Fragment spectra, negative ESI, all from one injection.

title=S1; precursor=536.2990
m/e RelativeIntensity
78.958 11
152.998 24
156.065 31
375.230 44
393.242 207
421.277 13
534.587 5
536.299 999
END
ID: Ion C25H47NO9P-, likely [M-H]- of C25H48NO9P; structure open. Confidence 0.85. Elutes at 58 s. Collision energy 30.

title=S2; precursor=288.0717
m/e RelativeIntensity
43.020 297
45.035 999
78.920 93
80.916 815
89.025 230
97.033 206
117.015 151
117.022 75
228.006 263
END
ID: Small ions: 45.035 C2H5O-, 43.020 C2H3O-. No formula scored well. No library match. Elutes at 58 s. Collision energy 30.

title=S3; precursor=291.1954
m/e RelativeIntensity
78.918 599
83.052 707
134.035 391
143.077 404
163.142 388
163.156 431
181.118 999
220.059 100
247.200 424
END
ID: Ion formula probably C18H27O3-. This scan alone may not settle the call. Some main peaks are unassigned, so the spectrum may be mixed. Elutes at 58 s. Collision energy 30.

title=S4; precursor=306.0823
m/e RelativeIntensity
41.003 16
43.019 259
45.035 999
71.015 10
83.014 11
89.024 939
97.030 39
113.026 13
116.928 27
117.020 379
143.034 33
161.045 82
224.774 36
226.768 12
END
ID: Ion formula probably C11H16NO9-. Confidence 0.50. Elutes at 58 s. Collision energy 30.

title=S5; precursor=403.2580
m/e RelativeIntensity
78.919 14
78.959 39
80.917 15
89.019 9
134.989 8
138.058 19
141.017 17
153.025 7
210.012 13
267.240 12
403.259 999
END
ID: Ion formula probably C21H40O5P-. Possibly formed in the source. Elutes at 59 s. Collision energy 30.

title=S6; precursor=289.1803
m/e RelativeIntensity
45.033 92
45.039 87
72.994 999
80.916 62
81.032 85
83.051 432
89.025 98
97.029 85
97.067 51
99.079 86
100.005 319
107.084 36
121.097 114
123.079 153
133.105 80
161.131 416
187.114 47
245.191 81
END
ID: Ion formula C18H25O3-; adduct and structure open. This scan alone may not settle the call. Confidence 0.94. Elutes at 59 s. Collision energy 30.

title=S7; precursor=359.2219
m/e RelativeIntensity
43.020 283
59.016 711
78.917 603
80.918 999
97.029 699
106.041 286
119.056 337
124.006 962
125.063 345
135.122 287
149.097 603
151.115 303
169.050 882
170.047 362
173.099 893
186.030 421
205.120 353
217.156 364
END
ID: Ion formula probably C22H31O4-. Some main peaks are unassigned, so the spectrum may be mixed. Elutes at 59 s. Collision energy 30.

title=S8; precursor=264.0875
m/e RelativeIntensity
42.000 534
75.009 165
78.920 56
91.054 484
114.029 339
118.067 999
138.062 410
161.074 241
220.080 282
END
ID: Ion C13H14NO5-, likely [M-H]- of C13H15NO5; structure open. Confidence 0.74. Elutes at 60 s. Collision energy 30.
Candidates for C13H15NO5 [M-H]-, with the chance of each: 2-[(2-ethoxy-2-oxoacetyl)amino]-3-phenylpropanoic acid, CCOC(=O)C(=O)NC(Cc1ccccc1)C(=O)O: 0.37; other: 0.63

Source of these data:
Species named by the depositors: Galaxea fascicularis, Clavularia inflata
Acquired on: ABI Sciex 6600 TripleTOF
Study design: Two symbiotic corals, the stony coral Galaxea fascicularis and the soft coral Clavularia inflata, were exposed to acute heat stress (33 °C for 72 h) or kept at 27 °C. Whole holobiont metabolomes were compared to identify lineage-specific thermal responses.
This injection: time: 72 h; method: HILIC, negative mode; treatment: control (27 °C); material: whole coral holobiont; chromatography: HILIC; ACQUITY UPLC BEH Amide (100 x 2.1mm,1.7um)
Dataset: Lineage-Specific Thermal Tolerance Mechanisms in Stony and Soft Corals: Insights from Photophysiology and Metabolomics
